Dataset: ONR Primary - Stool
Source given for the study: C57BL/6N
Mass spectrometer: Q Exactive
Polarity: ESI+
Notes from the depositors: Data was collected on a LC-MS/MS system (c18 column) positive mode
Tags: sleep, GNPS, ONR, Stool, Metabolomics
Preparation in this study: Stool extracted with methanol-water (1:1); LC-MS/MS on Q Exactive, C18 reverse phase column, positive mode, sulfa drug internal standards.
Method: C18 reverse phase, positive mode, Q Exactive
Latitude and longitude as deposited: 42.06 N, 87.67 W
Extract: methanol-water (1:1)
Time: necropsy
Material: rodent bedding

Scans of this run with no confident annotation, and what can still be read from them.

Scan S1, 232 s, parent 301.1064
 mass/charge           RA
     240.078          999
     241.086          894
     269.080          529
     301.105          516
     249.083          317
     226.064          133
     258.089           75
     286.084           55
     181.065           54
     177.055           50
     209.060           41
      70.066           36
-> [M+H]+ of C17H16O5; a weak lead is 3,4,6-trimethoxyphenanthrene-2,7-diol, COc1cc2c(ccc3cc(O)c(OC)c(OC)c32)cc1O or something close to it.
Peak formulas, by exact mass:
m/z 301.105 C17H17O5+ precursor
m/z 269.080 C16H13O4+ (CH4O lost)
m/z 241.086 C15H13O3+ (C2H4O2 lost)
m/z 240.078 C15H12O3+•
m/z 209.060 C14H9O2+ (C3H8O3 lost)
m/z 181.065 C13H9O+
m/z 177.055 C10H9O3+

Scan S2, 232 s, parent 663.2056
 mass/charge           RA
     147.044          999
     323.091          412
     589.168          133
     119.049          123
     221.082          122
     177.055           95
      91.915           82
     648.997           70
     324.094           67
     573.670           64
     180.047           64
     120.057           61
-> Ranked ion formulas (unconfirmed): C35H35O13+, score 0.63. Top candidate: [M+H]+ of C35H34O13. Under C35H35O13+: fragment formulas: 589.168 C32H29O11+, 323.091 C19H15O5+, 221.082 C12H13O4+, 177.055 C10H9O3+, 147.044 C9H7O2+, 119.049 C8H7O+.

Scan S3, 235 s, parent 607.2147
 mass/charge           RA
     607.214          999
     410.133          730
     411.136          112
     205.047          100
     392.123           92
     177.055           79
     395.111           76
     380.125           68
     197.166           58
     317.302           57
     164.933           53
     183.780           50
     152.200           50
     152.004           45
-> Ion C31H36NaO11+, likely [M+Na]+ of C31H36O11; structure open.
Structure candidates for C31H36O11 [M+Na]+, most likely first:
buddlenol B, COc1cc(C(O)C(CO)Oc2c(OC)cc(C3Oc4c(OC)cc(C=CCO)cc4C3CO)cc2OC)ccc1O, p=25%
Hedyotol C, COc1cc(C(O)C(CO)Oc2c(OC)cc(C3OCC4C(c5ccc(O)c(OC)c5)OCC34)cc2OC)ccc1O, p=23%
none of these, p=52%
Peak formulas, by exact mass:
m/z 607.214 C31H36NaO11+ precursor
m/z 410.133 C21H23NaO7+•
m/z 392.123 C21H21NaO6+•
m/z 205.047 C9H10NaO4+
m/z 177.055 C10H9O3+

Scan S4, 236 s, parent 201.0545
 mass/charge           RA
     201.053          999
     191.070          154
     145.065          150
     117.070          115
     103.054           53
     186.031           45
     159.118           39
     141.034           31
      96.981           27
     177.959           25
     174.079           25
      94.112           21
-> Tentative composition C12H9O3+.
Structure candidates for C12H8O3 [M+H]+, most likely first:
8H-pyrano[2,3-f]chromen-2-one, O=c1ccc2ccc3c(c2o1)C=CCO3, p=11%
2-methylfuro[3,2-g]chromen-7-one, Cc1cc2cc3ccc(=O)oc3cc2o1, p=4%
2H-furo[2,3-h]chromene-3-carbaldehyde, O=CC1=Cc2ccc3occc3c2OC1, p=3%
none of these, p=82%
Peak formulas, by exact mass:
m/z 201.053 C12H9O3+ precursor
m/z 186.031 C11H6O3+•
m/z 145.065 C10H9O+ (C2O2 lost)
m/z 117.070 C9H9+ (C3O3 lost)
m/z 103.054 C8H7+ (C4H2O3 lost)

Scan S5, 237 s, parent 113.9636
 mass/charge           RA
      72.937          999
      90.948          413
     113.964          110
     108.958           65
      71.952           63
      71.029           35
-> Reads as iron adduct ion (FeC2H4NO+).

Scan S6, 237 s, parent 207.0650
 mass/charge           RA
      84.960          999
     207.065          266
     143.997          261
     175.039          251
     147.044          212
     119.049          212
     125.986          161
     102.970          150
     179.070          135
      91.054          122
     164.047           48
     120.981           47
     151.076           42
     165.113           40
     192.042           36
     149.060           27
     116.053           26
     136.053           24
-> Tentative composition C11H11O4+. Much of the strong signal is not assigned to this ion.

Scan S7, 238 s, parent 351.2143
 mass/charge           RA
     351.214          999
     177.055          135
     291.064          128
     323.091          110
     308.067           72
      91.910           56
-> Tentative composition C18H32NaO5+. This ion alone may not settle the call.

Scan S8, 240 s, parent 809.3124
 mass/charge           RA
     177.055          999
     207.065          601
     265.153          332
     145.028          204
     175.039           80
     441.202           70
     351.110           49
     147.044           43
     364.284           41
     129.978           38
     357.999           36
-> Tentative composition C41H49N2O15+.
Peak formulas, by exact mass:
m/z 441.202 C24H29N2O6+
m/z 364.284 C22H38NO3+
m/z 207.065 C11H11O4+
m/z 177.055 C10H9O3+
m/z 175.039 C10H7O3+
m/z 147.044 C9H7O2+
m/z 145.028 C9H5O2+

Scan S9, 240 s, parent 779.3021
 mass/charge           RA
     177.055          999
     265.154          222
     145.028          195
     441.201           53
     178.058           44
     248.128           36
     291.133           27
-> Ion C40H47N2O14+, likely [M+H]+ of C40H46N2O14; structure open.
Peak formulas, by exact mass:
m/z 441.201 C24H29N2O6+
m/z 265.154 C14H21N2O3+
m/z 177.055 C10H9O3+
m/z 145.028 C9H5O2+

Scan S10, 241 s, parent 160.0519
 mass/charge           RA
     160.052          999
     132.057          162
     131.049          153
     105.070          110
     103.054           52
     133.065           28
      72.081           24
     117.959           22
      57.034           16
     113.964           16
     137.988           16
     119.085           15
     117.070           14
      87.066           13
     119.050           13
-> Losses from the precursor: CO to 132.057. Low-mass fragments fit 103.054 C8H7+, 72.081 C4H10N+, 57.034 C3H5O+.

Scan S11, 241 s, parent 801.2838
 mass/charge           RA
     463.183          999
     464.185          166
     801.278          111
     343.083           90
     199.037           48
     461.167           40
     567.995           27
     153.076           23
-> Ion C40H46N2NaO14+, likely [M+Na]+ of C40H46N2O14; structure open. Likely class: Cinnamic acids and derivatives. This ion alone may not settle the call.
Peak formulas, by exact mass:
m/z 801.278 C40H46N2NaO14+ precursor
m/z 463.183 C24H28N2NaO6+
m/z 343.083 C22H12N2NaO+
m/z 199.037 C10H8NaO3+

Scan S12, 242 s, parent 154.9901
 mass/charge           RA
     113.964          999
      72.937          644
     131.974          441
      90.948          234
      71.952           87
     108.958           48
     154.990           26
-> Reads as inorganic or metal-containing ion.

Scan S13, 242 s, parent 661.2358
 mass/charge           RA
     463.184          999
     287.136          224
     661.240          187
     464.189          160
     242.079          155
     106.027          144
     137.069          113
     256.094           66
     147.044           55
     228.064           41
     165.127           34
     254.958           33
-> Ranked ion formulas (unconfirmed): C33H38N2NaO11+, score 0.08.

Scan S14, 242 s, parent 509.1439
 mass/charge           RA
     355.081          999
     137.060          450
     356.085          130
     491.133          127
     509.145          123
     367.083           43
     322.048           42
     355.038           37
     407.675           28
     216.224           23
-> Ion C27H25O10+, likely [M+H]+ of C27H24O10; structure open.
Structure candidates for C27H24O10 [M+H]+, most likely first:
COc1cc(C2c3c(cc(OC)c(O)c3OC)-c3oc4cc(O)cc(O)c4c(=O)c3C2CO)ccc1O, p=14%
none of these, p=86%
Peak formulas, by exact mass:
m/z 509.145 C27H25O10+ precursor
m/z 491.133 C27H23O9+ (H2O lost)
m/z 355.081 C19H15O7+
m/z 137.060 C8H9O2+

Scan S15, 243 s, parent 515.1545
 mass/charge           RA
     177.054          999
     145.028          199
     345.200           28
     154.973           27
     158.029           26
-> Tentative composition C26H27O11+.
Peak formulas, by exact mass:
m/z 177.054 C10H9O3+
m/z 145.028 C9H5O2+
